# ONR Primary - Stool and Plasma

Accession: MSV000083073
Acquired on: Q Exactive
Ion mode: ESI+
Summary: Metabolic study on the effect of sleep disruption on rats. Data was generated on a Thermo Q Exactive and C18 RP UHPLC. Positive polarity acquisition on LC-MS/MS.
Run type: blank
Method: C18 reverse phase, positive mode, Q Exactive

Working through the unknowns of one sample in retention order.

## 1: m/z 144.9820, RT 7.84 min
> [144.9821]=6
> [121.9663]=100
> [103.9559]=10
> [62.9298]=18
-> Reads as inorganic or metal-containing ion.

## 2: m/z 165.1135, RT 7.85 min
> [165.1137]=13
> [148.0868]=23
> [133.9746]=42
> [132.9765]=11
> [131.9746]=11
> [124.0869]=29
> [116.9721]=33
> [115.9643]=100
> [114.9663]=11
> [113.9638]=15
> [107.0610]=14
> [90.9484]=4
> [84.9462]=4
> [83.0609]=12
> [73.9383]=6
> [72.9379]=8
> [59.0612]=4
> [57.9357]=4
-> Peaks explained: 148.0868 C8H10N3+, 124.0869 C6H10N3+, 107.0610 C6H7N2+. Best ion formula, uncertain: C8H13N4+. Much of the strong signal is not assigned to this ion.

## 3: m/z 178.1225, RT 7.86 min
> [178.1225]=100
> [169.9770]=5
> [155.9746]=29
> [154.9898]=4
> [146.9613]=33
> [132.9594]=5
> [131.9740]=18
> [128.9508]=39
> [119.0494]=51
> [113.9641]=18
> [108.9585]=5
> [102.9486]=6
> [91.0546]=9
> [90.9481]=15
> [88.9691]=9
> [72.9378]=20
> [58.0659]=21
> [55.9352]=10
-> Main product ions: 119.0494 C8H7O+, 58.0659 C3H8N+. The ion is C11H16NO+. Much of the strong signal is not assigned to this ion.

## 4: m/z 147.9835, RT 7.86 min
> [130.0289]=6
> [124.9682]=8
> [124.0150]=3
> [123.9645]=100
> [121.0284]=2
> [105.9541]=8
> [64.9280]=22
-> Reads as inorganic or metal-containing ion.

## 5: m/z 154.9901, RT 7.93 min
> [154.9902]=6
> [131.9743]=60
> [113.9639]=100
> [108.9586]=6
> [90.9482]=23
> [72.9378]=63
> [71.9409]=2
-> Reads as inorganic or metal-containing ion.

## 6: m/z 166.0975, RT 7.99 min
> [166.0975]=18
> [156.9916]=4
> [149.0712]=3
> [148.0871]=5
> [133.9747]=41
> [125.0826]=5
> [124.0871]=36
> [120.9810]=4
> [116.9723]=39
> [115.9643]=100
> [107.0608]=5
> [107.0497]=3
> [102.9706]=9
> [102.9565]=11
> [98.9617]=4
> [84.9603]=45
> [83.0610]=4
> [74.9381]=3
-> Best ion formula, uncertain: C8H12N3O+. A better scan would help confirm this. Much of the strong signal is not assigned to this ion.

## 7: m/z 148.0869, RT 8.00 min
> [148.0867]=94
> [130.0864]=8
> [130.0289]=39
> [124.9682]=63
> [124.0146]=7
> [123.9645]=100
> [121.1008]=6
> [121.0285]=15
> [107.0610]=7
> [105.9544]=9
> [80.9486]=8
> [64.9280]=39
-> Best ion formula, uncertain: C8H10N3+. A better scan would help confirm this. Much of the strong signal is not assigned to this ion.

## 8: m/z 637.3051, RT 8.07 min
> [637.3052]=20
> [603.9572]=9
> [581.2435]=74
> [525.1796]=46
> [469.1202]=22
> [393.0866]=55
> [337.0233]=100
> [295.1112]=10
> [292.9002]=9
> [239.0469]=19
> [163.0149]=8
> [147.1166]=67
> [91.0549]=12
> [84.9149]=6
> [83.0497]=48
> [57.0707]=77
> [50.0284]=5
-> Fragments: 581.2435 C29H43O8P2+, 337.0233 C11H15O8P2+, 57.0707 C4H9+. Tentatively CC(C)(C)c1ccc(OP2(=O)OCC3(CO2)COP(=O)(Oc2ccc(C(C)(C)C)cc2C(C)(C)C)OC3)c(C(C)(C)C)c1 (C33H50O8P2, [M+H]+). Likely class: Organic phosphoric acids and derivatives.
Possible structures for C33H50O8P2 [M+H]+ (probability): CC(C)(C)c1ccc(OP2(=O)OCC3(CO2)COP(=O)(Oc2ccc(C(C)(C)C)cc2C(C)(C)C)OC3)c(C(C)(C)C)c1 (64%); not listed (36%)

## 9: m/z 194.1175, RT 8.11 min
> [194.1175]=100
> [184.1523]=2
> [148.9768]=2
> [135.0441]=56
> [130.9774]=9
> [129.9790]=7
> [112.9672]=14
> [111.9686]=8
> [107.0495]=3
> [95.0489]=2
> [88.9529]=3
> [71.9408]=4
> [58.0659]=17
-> Peaks explained: 135.0441 C8H7O2+, 107.0495 C7H7O+, 58.0659 C3H8N+. Tentatively (4-carboxyphenyl)methyl-trimethylazanium, C[N+](C)(C)Cc1ccc(C(=O)O)cc1 (C11H16NO2, [M]+).
Possible structures for C11H16NO2 [M]+ (probability): (4-carboxyphenyl)methyl-trimethylazanium, C[N+](C)(C)Cc1ccc(C(=O)O)cc1 (51%); not listed (49%)

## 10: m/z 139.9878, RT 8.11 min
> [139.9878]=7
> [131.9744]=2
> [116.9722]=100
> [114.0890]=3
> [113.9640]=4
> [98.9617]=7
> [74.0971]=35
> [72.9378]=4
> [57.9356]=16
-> Reads as inorganic or metal-containing ion.

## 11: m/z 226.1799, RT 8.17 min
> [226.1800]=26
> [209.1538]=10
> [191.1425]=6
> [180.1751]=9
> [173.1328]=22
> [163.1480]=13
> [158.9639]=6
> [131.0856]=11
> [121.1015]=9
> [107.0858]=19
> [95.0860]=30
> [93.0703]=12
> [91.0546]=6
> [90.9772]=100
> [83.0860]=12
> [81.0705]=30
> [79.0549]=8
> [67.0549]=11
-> Peaks explained: 95.0860 C7H11+, 81.0705 C6H9+. The ion is C13H24NO2+.

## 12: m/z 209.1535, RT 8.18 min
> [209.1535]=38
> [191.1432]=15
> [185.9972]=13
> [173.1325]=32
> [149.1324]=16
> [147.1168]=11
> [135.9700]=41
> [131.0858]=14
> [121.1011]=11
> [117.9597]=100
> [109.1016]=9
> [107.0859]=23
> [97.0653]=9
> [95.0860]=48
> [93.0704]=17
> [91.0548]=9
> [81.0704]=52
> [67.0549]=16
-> Fragments: 95.0860 C7H11+, 81.0704 C6H9+. The ion is C13H21O2+.

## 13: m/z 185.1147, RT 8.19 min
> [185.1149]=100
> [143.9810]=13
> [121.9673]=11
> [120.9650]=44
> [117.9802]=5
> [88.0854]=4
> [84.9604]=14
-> Reads as inorganic or metal-containing ion. A better scan would help confirm this.

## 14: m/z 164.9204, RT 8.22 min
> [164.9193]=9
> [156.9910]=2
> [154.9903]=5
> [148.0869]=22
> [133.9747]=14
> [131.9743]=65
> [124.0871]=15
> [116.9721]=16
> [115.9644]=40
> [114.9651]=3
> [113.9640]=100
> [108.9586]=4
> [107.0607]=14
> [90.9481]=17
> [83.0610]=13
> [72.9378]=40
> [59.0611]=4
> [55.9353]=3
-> Unassigned.

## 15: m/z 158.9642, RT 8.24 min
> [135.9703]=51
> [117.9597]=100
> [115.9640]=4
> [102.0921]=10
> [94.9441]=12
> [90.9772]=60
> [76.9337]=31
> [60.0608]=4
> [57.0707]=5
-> Reads as inorganic or metal-containing ion.

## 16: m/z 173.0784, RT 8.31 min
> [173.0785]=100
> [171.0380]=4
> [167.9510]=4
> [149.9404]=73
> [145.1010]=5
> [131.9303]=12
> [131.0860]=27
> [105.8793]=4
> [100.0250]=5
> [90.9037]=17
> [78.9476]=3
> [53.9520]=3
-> Best ion formula, uncertain: C6H14NaO4+.

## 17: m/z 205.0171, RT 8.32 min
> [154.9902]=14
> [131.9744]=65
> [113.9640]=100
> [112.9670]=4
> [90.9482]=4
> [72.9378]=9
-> Reads as inorganic or metal-containing ion.

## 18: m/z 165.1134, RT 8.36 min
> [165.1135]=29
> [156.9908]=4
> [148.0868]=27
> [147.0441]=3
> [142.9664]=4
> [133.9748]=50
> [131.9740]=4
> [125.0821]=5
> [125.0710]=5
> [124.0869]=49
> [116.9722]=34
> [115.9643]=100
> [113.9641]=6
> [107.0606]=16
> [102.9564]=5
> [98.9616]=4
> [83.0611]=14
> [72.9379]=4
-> Fragment formulas: 148.0868 C8H10N3+, 124.0869 C6H10N3+, 107.0606 C6H7N2+, 83.0611 C4H7N2+. Best ion formula, uncertain: C8H13N4+. Much of the strong signal is not assigned to this ion.

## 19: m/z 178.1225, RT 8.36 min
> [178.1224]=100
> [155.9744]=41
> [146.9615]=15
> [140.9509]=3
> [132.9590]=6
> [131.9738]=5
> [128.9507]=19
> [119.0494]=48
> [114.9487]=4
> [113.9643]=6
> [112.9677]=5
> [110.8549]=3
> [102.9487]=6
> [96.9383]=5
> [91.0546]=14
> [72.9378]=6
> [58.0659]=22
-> Peaks explained: 119.0494 C8H7O+, 91.0546 C7H7+, 58.0659 C3H8N+. The ion is C11H16NO+.

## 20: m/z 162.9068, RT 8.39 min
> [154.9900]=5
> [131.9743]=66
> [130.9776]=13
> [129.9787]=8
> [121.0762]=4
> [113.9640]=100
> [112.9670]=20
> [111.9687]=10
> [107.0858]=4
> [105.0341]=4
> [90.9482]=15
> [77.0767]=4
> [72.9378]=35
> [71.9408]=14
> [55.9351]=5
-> Reads as inorganic or metal-containing ion.

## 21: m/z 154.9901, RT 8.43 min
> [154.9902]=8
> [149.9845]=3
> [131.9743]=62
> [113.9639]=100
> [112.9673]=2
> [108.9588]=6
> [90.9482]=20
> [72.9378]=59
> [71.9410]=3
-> Reads as inorganic or metal-containing ion.

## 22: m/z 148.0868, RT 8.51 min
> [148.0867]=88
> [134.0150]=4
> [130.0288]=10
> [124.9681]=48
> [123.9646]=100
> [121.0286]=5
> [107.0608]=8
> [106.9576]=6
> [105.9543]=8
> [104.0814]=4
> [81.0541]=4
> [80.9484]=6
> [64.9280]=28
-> Best ion formula, uncertain: C8H10N3+. Much of the strong signal is not assigned to this ion.

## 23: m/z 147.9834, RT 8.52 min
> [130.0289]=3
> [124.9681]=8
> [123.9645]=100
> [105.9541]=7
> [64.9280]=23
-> Reads as inorganic or metal-containing ion.

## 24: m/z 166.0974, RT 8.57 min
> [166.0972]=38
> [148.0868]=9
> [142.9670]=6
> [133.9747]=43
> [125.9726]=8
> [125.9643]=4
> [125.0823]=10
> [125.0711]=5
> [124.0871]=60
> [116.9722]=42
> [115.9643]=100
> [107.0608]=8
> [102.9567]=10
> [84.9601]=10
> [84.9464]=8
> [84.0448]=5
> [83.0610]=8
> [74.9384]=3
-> The ion is C8H12N3O+. A better scan would help confirm this. Much of the strong signal is not assigned to this ion.

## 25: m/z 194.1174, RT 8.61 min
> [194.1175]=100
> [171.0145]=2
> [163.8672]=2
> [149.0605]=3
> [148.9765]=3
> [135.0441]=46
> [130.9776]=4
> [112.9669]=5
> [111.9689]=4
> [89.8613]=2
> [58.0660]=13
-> The ion is C11H16NO2+. A better scan would help confirm this.
Possible structures for C11H16NO2 [M]+ (probability): (4-carboxyphenyl)methyl-trimethylazanium, C[N+](C)(C)Cc1ccc(C(=O)O)cc1 (47%); not listed (53%)
